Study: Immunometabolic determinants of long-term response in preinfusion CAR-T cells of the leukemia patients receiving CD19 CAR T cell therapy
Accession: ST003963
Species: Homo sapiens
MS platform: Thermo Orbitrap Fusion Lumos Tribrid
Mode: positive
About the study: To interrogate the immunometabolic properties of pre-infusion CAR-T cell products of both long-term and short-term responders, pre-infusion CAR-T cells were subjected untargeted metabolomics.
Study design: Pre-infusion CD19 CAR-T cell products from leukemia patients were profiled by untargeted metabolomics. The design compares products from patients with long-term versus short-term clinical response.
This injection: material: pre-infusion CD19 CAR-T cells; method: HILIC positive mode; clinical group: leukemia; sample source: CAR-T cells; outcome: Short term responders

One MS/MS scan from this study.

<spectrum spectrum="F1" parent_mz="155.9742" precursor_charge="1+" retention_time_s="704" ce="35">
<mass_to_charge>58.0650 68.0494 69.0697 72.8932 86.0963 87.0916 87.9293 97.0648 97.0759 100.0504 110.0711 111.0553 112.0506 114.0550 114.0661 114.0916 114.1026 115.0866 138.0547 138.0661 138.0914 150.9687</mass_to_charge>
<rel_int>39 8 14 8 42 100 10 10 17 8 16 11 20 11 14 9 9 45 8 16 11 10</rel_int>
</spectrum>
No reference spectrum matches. Formula: undetermined.
